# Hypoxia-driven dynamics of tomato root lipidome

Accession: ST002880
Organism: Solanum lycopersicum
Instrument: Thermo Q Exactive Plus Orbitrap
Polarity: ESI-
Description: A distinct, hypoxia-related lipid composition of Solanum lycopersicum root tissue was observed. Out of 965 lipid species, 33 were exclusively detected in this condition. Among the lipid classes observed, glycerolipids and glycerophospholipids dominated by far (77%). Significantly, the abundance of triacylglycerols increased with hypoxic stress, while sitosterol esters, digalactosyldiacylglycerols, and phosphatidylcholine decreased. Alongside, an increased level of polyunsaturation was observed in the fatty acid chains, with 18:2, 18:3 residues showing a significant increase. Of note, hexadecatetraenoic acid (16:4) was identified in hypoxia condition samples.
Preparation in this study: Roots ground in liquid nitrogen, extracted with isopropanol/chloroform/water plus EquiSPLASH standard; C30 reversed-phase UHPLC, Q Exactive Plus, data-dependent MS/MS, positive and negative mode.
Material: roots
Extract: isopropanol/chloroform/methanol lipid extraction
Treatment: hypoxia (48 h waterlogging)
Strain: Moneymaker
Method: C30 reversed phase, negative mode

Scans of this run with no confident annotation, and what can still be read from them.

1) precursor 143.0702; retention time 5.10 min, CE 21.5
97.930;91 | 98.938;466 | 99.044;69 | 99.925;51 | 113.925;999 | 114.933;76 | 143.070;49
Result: Likely inorganic or metal-containing ion. Confidence 0.80. The spectrum may be mixed.

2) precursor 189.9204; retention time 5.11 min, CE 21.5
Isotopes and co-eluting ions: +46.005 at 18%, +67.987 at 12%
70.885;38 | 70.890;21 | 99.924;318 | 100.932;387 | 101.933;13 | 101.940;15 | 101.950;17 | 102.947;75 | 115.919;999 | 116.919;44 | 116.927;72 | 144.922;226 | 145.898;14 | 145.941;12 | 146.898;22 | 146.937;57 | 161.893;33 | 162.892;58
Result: Likely inorganic or metal-containing ion. Confidence 0.80.

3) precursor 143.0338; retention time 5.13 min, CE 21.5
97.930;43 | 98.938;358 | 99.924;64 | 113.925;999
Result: Likely inorganic or metal-containing ion. Confidence 0.80. The spectrum may be mixed.

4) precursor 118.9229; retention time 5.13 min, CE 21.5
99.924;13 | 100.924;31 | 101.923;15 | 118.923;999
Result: Likely inorganic or metal-containing ion. Confidence 0.80.

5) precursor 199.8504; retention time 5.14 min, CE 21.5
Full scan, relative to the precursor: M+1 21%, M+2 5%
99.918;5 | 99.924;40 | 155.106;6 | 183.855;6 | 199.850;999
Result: Likely inorganic or metal-containing ion. Confidence 0.65.

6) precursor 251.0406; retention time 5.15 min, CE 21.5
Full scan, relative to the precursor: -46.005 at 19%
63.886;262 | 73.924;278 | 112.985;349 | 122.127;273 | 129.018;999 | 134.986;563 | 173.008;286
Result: Ion formula probably C8H11O9-. Much of the strong signal is not assigned to this ion.

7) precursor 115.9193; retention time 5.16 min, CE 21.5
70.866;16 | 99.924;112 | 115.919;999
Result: Likely inorganic or metal-containing ion. A better scan would help confirm this. Confidence 0.78.

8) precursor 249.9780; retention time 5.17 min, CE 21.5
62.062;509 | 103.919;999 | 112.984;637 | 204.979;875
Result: Likely inorganic or metal-containing ion. A better scan would help confirm this. Confidence 0.78. The spectrum may be mixed.

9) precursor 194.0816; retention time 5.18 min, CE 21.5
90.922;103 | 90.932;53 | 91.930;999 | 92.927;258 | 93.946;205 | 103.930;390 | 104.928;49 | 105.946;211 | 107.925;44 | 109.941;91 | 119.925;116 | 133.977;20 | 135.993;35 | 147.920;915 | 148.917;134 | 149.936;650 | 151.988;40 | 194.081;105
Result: Likely inorganic or metal-containing ion. Confidence 0.80. The spectrum may be mixed.

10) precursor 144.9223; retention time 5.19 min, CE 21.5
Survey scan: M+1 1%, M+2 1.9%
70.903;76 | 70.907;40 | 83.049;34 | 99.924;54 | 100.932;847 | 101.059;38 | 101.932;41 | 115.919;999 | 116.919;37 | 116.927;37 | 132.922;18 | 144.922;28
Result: Likely inorganic or metal-containing ion. Confidence 0.80.

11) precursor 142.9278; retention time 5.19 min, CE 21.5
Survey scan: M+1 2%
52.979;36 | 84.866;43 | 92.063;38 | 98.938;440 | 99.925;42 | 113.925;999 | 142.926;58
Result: Likely inorganic or metal-containing ion. Confidence 0.80.

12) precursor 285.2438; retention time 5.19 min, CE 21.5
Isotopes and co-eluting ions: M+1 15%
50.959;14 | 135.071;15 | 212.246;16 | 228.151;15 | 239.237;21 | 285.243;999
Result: Losses from the precursor: CH2O2 to 239.237. The ion is C17H33O3-.

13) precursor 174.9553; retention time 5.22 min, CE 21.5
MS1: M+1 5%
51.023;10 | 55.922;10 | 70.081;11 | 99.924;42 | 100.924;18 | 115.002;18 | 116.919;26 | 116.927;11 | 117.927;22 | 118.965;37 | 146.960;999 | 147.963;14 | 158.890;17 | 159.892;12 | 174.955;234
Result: Likely inorganic or metal-containing ion. Confidence 0.80.

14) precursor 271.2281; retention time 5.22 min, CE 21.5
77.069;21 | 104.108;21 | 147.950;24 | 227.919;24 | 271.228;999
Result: Ion formula probably C16H31O3-.

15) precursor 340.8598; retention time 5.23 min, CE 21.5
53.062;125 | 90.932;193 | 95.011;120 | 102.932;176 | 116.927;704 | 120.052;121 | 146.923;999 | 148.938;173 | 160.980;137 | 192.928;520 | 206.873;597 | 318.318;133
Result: Likely inorganic or metal-containing ion. Confidence 0.80. The spectrum may be mixed.

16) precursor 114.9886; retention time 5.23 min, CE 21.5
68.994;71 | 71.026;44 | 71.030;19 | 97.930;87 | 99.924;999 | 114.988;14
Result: Likely inorganic or metal-containing ion. A better scan would help confirm this. Confidence 0.78. The spectrum may be mixed.

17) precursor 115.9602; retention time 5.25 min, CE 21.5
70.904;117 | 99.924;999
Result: Likely inorganic or metal-containing ion. A better scan would help confirm this. Confidence 0.77. The spectrum may be mixed.

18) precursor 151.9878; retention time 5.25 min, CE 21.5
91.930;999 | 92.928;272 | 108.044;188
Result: Likely inorganic or metal-containing ion. Confidence 0.80.

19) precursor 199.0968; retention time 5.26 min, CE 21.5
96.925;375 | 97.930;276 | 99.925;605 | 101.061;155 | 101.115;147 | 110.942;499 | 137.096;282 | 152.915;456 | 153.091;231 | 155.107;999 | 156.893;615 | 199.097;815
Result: Losses from the precursor: CO2 to 155.107. The spectrum may be mixed.

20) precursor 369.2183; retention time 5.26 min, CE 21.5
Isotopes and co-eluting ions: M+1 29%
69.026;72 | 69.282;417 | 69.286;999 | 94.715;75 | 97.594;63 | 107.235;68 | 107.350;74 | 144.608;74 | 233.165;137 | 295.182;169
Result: Ion formula probably C22H29N2O3-. A better scan would help confirm this. Much of the strong signal is not assigned to this ion.

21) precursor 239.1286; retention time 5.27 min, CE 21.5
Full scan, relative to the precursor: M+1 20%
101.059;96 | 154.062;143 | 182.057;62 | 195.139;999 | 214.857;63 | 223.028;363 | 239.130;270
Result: Losses from the precursor: CO2 to 195.139.

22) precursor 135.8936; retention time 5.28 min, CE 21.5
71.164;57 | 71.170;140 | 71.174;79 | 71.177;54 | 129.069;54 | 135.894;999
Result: Likely inorganic or metal-containing ion. A better scan would help confirm this. Confidence 0.78.

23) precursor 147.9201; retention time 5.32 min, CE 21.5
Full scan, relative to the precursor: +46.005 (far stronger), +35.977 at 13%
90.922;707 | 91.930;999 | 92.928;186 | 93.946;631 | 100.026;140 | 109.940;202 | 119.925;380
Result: Likely inorganic or metal-containing ion. Confidence 0.80.

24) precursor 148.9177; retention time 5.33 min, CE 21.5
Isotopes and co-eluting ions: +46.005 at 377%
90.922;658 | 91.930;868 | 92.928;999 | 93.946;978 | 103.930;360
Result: Likely inorganic or metal-containing ion. Confidence 0.80.

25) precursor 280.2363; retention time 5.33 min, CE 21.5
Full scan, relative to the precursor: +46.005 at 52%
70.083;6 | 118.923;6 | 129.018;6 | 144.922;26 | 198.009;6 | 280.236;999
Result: Ion formula probably C18H31O2-. The selected precursor is its M+1 isotope peak.
